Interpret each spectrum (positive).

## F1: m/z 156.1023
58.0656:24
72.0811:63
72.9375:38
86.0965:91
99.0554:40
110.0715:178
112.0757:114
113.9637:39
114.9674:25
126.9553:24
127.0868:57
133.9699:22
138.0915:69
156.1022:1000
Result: Best ion formula, uncertain: C8H14NO2+. A better scan would help confirm this. Observed at 0.9 min.

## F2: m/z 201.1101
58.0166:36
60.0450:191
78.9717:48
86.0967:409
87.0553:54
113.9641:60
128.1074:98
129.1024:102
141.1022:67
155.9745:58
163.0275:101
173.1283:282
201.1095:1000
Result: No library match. Formula: undetermined. Small ions: 141.1022 C7H13N2O+, 129.1024 C6H13N2O+, 128.1074 C7H14NO+. Observed at 1.0 min.

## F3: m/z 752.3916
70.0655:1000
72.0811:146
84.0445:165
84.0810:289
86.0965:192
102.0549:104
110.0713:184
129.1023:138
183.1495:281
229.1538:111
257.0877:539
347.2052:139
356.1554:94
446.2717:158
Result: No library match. Formula: undetermined. Small ions: 129.1023 C6H13N2O+, 110.0713 C5H8N3+, 102.0549 C4H8NO2+, 86.0965 C5H12N+, 84.0810 C5H10N+, 84.0445 C4H6NO+, 72.0811 C4H10N+, 70.0655 C4H8N+. Possible markers: 110.0713 (histidine immonium), 86.0965 (leucine or isoleucine immonium), 84.0810 (lysine or pipecolate immonium). Observed at 2.8 min.

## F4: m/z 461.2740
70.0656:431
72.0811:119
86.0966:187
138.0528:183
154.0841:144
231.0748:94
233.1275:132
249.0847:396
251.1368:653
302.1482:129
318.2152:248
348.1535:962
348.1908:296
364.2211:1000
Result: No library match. Formula: undetermined. Small ions: 86.0966 C5H12N+, 72.0811 C4H10N+, 70.0656 C4H8N+. Possible markers: 86.0966 (leucine or isoleucine immonium), 70.0656 (proline immonium). Observed at 3.1 min.

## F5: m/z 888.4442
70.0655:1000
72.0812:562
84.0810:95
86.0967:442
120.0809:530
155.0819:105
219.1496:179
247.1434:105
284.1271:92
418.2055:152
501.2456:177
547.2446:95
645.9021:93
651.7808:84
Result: C39H63N9NaO13+; most likely C39H63N9O13 as [M+Na]+. No structure assigned. Class: Polypeptides. Another ion of the same compound would help confirm this. Observed at 3.5 min.
Peaks:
- 70.0655 C4H8N+
- 72.0812 C4H10N+
- 84.0810 C5H10N+
- 86.0967 C5H12N+
- 120.0809 C8H10N+
- 155.0819 C7H11N2O2+
- 219.1496 C13H19N2O+
- 547.2446 C18H36N8NaO10+

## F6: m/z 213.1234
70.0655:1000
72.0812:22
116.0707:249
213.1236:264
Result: [M+H]+ of C10H16N2O3; a weak lead is Pro-Pro, O=C(O)C1CCCN1C(=O)C1CCCN1 or something close to it. Class: Carboxylic acids and derivatives. Observed at 3.6 min.
Peaks:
- 70.0655 C4H8N+
- 116.0707 C5H10NO2+
- 213.1236 C10H17N2O3+ precursor
Candidates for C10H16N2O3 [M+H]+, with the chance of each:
- Pro-Pro, O=C(O)C1CCCN1C(=O)C1CCCN1: 0.47
- other: 0.53

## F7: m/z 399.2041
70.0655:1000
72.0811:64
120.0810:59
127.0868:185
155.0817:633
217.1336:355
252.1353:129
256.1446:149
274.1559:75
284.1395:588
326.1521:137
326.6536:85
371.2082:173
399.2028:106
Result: C21H27N4O4+; most likely C21H26N4O4 as [M+H]+. No structure assigned. Observed at 3.9 min.
Peaks:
- 70.0655 C4H8N+
- 72.0811 C4H10N+
- 120.0810 C8H10N+
- 127.0868 C6H11N2O+
- 155.0817 C7H11N2O2+
- 217.1336 C13H17N2O+
- 252.1353 C12H18N3O3+
- 256.1446 C15H18N3O+
- 274.1559 C15H20N3O2+
- 284.1395 C16H18N3O2+
- 371.2082 C20H27N4O3+
- 399.2028 C21H27N4O4+ precursor

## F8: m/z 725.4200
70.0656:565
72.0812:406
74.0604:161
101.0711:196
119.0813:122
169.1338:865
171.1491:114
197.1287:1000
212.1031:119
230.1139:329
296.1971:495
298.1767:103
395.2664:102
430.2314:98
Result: C33H57N8O10+; most likely C33H56N8O10 as [M+H]+. No structure assigned. Class: Carboxylic acids and derivatives. Observed at 4.0 min.
Peaks:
- 70.0656 C4H8N+
- 72.0812 C4H10N+
- 74.0604 C3H8NO+
- 101.0711 C4H9N2O+
- 119.0813 C4H11N2O2+
- 169.1338 C9H17N2O+
- 171.1491 C9H19N2O+
- 197.1287 C10H17N2O2+
- 212.1031 C9H14N3O3+
- 230.1139 C9H16N3O4+
- 296.1971 C15H26N3O3+

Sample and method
Species: Pseudomonas psychrophila
Instrument: Q Exactive
Preparation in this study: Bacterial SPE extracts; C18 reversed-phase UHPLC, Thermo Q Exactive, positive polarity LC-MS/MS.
Method: C18 RP, positive, Q Exactive
Study: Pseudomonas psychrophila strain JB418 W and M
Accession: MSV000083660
